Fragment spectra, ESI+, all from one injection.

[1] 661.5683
strong (>30%): 358.3115 [C24H40NO+] 375.3380 [C24H43N2O+] 661.5663 [C44H73N2O2+ (precursor)]
medium (5-30%): 203.1795 [C15H23+] 269.2271 [C20H29+] 287.2371 [C20H31O+] 359.3147 376.3412
weak (<5%): 360.3221 377.3471
Call: Tentatively CCCCCC=CCC=CCC=CCC=CCCCC(=O)NCCCCNC(=O)CCCC=CCC=CCC=CCC=CCCCCC or a related isomer (C44H72N2O2, [M+H]+). (p = 0.51). Eluted at 630 s.
Ranked candidates for C44H72N2O2 [M+H]+: CCCCCC=CCC=CCC=CCC=CCCCC(=O)NCCCCNC(=O)CCCC=CCC=CCC=CCC=CCCCCC, p=51%; CCCCCC=CCC=CCC=CCC=CCCCC(=O)NC(CCC)NC(=O)CCCC=CCC=CCC=CCC=CCCCCC, p=8%; other, p=41%

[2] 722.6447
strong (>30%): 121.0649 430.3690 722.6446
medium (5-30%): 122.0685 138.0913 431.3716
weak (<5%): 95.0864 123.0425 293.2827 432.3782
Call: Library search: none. No confident formula. By mass alone: 138.0913 C8H12NO+, 121.0649 C8H9O+. Eluted at 611 s.

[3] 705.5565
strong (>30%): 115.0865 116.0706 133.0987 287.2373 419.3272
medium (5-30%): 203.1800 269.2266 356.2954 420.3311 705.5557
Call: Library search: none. No confident formula. By mass alone: 116.0706 C5H10NO2+, 115.0865 C5H11N2O+. Eluted at 601 s.

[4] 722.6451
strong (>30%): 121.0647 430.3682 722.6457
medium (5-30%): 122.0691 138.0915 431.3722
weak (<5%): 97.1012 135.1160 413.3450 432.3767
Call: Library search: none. No confident formula. By mass alone: 138.0915 C8H12NO+, 121.0647 C8H9O+. Eluted at 613 s.

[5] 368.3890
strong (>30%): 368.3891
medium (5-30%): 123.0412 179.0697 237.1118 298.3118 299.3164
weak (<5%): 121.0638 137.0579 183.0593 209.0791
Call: Tentatively amylamine-C19:0, CCCCCCCCCCCCCCCCCCC(=O)NCCCCC or a related isomer (C24H49NO, [M+H]+). Eluted at 624 s.

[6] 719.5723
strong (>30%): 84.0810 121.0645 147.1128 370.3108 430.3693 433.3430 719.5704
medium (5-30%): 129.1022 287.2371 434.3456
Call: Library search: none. No confident formula. By mass alone: 147.1128 C6H15N2O2+, 129.1022 C6H13N2O+, 84.0810 C5H10N+. Eluted at 605 s.

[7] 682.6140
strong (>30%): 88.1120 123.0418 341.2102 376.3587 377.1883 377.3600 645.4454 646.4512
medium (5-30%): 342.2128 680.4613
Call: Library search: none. No confident formula. By mass alone: 88.1120 C5H14N+. Eluted at 609 s.

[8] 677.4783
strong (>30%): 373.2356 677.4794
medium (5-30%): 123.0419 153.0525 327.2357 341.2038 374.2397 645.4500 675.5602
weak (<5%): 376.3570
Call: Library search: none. No confident formula. Losses from the precursor: CH4O to 645.4500. Eluted at 612 s.

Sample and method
MS platform: maXis
Run type: standard
Method: LC-MS/MS positive mode, maXis Q-ToF
Material: synthetic N-acyl amide mixture from C20:4 fatty acid
Project: Synthetic mixtures of acyl amides
